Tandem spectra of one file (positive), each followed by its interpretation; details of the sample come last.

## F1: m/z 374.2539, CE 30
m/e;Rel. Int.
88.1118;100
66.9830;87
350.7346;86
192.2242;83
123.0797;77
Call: Ion formula probably C19H36NO6+. This scan alone may not settle the call. Some main peaks are unassigned, so the spectrum may be mixed. The spectrum may be mixed. RT 176 s.

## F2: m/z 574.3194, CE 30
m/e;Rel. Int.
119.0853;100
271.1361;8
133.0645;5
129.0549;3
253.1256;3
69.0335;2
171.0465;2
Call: Fragments with one fitting formula: 119.0853 C9H11+. Tentative formulas, best first: C32H48NO6S+ (score 0.27, explains 79%). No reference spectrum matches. RT 176 s.

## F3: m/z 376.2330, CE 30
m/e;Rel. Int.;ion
113.0598;100;C6H9O2+
88.1118;82;C5H14N+
97.0646;70;C6H9O+
125.0583;55;
99.0797;55;C6H11O+
123.0800;43;C8H11O+
Call: Ion formula probably C18H34NO7+. This scan alone may not settle the call. (p = 0.76). RT 176 s.

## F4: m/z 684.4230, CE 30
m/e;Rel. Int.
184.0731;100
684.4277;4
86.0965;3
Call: No confident formula. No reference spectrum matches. RT 176 s.

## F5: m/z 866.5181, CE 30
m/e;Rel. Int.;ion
184.0732;100;C5H15NO4P+
185.0764;3;
Call: Ion formula probably C46H77NO12P+. (p = 0.62). RT 177 s.
Candidates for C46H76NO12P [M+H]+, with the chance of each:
CCC=CCC(O)C=CC=CC=CC=CC(O)C(O)CCCC(=O)OCC(COP(=O)([O-])OCC[N+](C)(C)C)OC(=O)CCCCCCCCc1oc(CCC)c(C)c1C: 22%
CCC=CCC(O)C=CC=CC=CC=CC(O)C(O)CCCC(=O)OC(COC(=O)CCCCCCCCc1oc(CCC)c(C)c1C)COP(=O)([O-])OCC[N+](C)(C)C: 20%
not listed: 58%

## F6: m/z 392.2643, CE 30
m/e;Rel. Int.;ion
88.1120;100;C5H14N+
97.0648;89;C6H9O+
101.0592;57;C5H9O2+
111.0796;46;C7H11O+
66.0778;44;
196.0161;43;
68.9663;42;
145.0941;42;
310.7817;41;
123.0795;41;C8H11O+
Call: Ion formula probably C19H38NO7+. This ion alone may not settle the call. (p = 0.72) The spectrum may be mixed. RT 177 s.

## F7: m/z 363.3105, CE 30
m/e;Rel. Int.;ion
57.0698;100;C4H9+
104.9921;96;
85.1013;95;C6H13+
89.0600;89;
97.0649;75;C6H9O+
71.0854;72;C5H11+
232.7466;50;
123.1175;49;C9H15+
Call: Ion C20H43O5+, likely [M+H]+ of C20H42O5; structure open. Class: Organooxygen compounds. (p = 0.89) The spectrum may be mixed. RT 177 s.

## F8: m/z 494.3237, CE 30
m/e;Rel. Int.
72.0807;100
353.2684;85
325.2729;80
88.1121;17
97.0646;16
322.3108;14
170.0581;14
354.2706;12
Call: Tentative formulas, best first: C24H49NO7P+ (score 0.74, explains 77%). Top candidate: [M+H]+ of C24H48NO7P. If C24H49NO7P+: fragment formulas: 353.2684 C21H37O4+, 325.2729 C20H37O3+, 170.0581 C4H13NO4P+, 97.0646 C6H9O+, 88.1121 C5H14N+, 72.0807 C4H10N+. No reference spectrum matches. The spectrum may be mixed. RT 177 s.

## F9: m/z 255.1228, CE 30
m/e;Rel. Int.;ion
167.1061;100;C10H15O2+ (C3H4O3 lost)
123.0797;95;C8H11O+
109.1008;89;C8H13+
64.0860;87;
115.0763;84;
Call: The ion is C13H19O5+. This scan alone may not settle the call. (p = 0.91) The spectrum may be mixed. RT 177 s.

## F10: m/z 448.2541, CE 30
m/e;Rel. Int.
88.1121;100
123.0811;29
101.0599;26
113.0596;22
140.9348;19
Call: Fragments with one fitting formula: 113.0596 C6H9O2+, 101.0599 C5H9O2+, 88.1121 C5H14N+. No confident formula. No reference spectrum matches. The spectrum may be mixed. RT 177 s.

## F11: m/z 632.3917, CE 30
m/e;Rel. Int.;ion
184.0732;100;C5H15NO4P+
102.0917;9;C5H12NO+
632.4004;5;
334.7272;5;
81.0696;4;C6H9+
119.0855;4;
Call: Probably PS 26:1, C32H60NO10P, as [M+H-H2O]+. This scan alone may not settle the call. (p = 0.77). RT 177 s.

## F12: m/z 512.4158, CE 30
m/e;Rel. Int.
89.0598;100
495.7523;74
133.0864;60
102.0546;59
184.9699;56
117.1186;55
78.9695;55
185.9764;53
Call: Ion formula probably C26H58NO8+. This scan alone may not settle the call. The spectrum may be mixed. RT 177 s.

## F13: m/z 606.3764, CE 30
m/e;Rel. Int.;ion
184.0731;100;C5H15NO4P+
606.3801;5;C30H57NO9P+ (precursor)
Call: A weak lead: PC 22:2;O, C30H56NO9P, [M+H]+. (p = 0.56). RT 178 s.

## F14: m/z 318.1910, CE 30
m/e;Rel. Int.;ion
97.0647;100;C6H9O+
99.0438;92;C5H7O2+
115.0752;46;C6H11O2+
157.0863;45;C8H13O3+
113.0595;41;C6H9O2+
101.0595;35;C5H9O2+
59.0491;32;C3H7O+
299.0254;28;
233.8638;26;
92.8917;24;
Call: Ion C15H28NO6+, likely [M+NH4]+ of C15H24O6; structure open. (p = 0.88). RT 178 s.

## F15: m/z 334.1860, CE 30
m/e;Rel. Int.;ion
97.0647;100;C6H9O+
109.0651;42;C7H9O+
101.0598;41;C5H9O2+
131.0699;36;C6H11O3+
115.0748;36;C6H11O2+
113.0598;35;C6H9O2+
123.0810;34;C8H11O+
99.0441;32;C5H7O2+
96.0062;31;
215.0062;28;
111.0449;25;
Call: Ion C15H28NO7+, likely [M+NH4]+ of C15H24O7; structure open. (p = 0.78). RT 178 s.

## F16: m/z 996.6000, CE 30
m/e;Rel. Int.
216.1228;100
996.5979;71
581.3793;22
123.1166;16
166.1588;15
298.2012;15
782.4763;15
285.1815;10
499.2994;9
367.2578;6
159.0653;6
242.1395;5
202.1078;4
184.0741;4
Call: Fragments with one fitting formula: 166.1588 C11H20N+, 159.0653 C7H11O4+, 123.1166 C9H15+. No confident formula. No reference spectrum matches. RT 178 s.

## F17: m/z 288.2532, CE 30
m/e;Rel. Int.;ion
106.0857;100;C4H12NO2+
270.2782;72;
88.0756;37;C4H10NO+
60.0443;34;C2H6NO+
188.2314;16;
282.7037;16;
Call: Likely Lauryl diethanolamide, CCCCCCCCCCCC(=O)N(CCO)CCO or a close isomer (C16H33NO3, [M+H]+). (p = 0.74) The spectrum may be mixed. RT 178 s.
Candidates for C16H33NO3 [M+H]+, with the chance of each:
Lauryl diethanolamide, CCCCCCCCCCCC(=O)N(CCO)CCO: 74%
not listed: 26%

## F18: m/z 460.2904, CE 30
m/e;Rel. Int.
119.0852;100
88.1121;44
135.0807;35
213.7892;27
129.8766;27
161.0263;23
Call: Fragments with one fitting formula: 119.0852 C9H11+, 88.1121 C5H14N+. No confident formula. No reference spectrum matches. The spectrum may be mixed. RT 178 s.

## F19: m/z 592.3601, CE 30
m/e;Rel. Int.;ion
184.0732;100;C5H15NO4P+
592.3636;10;C29H55NO9P+ (precursor)
321.8930;5;
101.0169;5;
86.0963;4;C5H12N+
Call: Ion C29H55NO9P+, likely [M+H-H2O]+ of C29H56NO10P; structure open. (p = 0.72). RT 178 s.

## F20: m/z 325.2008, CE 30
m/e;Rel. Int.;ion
123.1162;100;C9H15+
123.0811;99;C8H11O+
121.1012;95;C9H13+
74.0122;77;
169.0881;67;
Call: The ion is C18H29O5+. This scan alone may not settle the call. (p = 0.96) The spectrum may be mixed. RT 178 s.
Candidates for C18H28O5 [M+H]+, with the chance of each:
C=C(C)OC1OC2OC3(C)CCC4C(C)CCC(C1C)C24OO3: 4%
CC(=O)CC1OC2OC3(C)CCC4C(C)CCC(C1C)C24OO3: 3%
C=CCCCC1COCC1OC(=O)CC(C(=O)O)C1CCCC1: 3%
not listed: 90%

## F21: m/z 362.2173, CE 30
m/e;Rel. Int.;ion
99.0440;100;C5H7O2+
97.0648;56;C6H9O+
345.3863;39;
84.8982;37;
111.0797;36;C7H11O+
199.7719;33;
Call: Ion formula probably C17H32NO7+. (p = 0.57). RT 179 s.
Candidates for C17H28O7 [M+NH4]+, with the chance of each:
[6-oxo-6-(2-prop-2-enoyloxyethoxy)hexyl] 6-hydroxyhexanoate, C=CC(=O)OCCOC(=O)CCCCCOC(=O)CCCCCO: 46%
not listed: 54%

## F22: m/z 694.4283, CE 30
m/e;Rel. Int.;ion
184.0731;100;C5H15NO4P+
86.0960;3;
658.4105;3;
Call: Ion formula probably C34H65NO11P+. This ion alone may not settle the call. (p = 0.58). RT 179 s.

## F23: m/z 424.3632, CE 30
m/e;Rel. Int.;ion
133.0867;100;
85.1011;92;C6H13+
71.0854;81;C5H11+
57.0698;75;C4H9+
95.0855;71;C7H11+
89.0594;68;
84.0067;62;
239.1499;58;
Call: The ion is C22H50NO6+. Class: Organooxygen compounds. (p = 0.99) The spectrum may be mixed. RT 179 s.

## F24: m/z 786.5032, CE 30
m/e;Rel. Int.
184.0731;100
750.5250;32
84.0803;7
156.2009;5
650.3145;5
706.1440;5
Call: Losses from the precursor: HCl to 750.5250. Fragments with one fitting formula: 84.0803 C5H10N+. No confident formula. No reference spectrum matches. RT 180 s.

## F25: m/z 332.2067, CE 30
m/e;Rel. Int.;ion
169.0861;100;C9H13O3+
153.0913;46;C9H13O2+
88.1120;45;C5H14N+
110.1506;42;
216.1243;41;
Call: Ion formula probably C16H30NO6+. (p = 0.58). RT 180 s.

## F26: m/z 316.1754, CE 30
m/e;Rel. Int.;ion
111.0435;100;C6H7O2+
102.0915;75;C5H12NO+
216.1223;54;C10H18NO4+
123.9833;48;
110.0679;47;
197.1874;41;
Call: Ion formula probably C15H26NO6+. This scan alone may not settle the call. (p = 0.71) The spectrum may be mixed. RT 180 s.

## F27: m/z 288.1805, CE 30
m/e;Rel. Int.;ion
106.0861;100;C4H12NO2+
270.2793;62;
88.0757;33;C4H10NO+
60.0442;22;C2H6NO+
227.2013;20;
113.0588;18;C6H9O2+
162.0849;17;
59.9890;15;
Call: Ion formula probably C14H26NO5+. (p = 0.76) The spectrum may be mixed. RT 180 s.

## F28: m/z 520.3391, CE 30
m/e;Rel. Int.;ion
72.0809;100;C4H10N+
184.0735;53;C5H15NO4P+
363.1740;32;
337.2733;30;C21H37O3+
104.1068;29;C5H14NO+
102.0547;28;C4H8NO2+
88.1116;20;C5H14N+
74.0485;17;
Call: Probably LPC 18:2, C26H50NO7P, as [M+H]+. (p = 0.74) The spectrum may be mixed. RT 180 s.

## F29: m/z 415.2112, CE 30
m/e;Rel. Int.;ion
119.0852;100;C9H11+
59.0602;14;
107.9480;9;
335.3547;9;
125.8615;8;
177.0324;8;
Call: Ion formula probably C24H31O6+. (p = 0.85) The spectrum may be mixed. RT 180 s.
Candidates, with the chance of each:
Schizandrin, COc1cc2c(c(OC)c1OC)-c1c(cc(OC)c(OC)c1OC)CC(C)(O)C(C)C2 as [M+H-H2O]+: 23%
Dimethyldibenzylidene sorbitol, Cc1ccc(C2OC3COC(c4ccc(C)c(C)c4)OC3C(C(O)CO)O2)cc1C as [M+H]+: 5%
not listed: 72%

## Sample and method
Source: Caenorhabditis elegans
MS platform: Thermo Orbitrap ID-X Tribrid
Material: whole worms (day 1 adults)
Medium: NGM plates with OP50, 51 mM NaCl
Genotype: wild type
Method: positive mode lipidomics, C18
Time: day 1 adult
Sample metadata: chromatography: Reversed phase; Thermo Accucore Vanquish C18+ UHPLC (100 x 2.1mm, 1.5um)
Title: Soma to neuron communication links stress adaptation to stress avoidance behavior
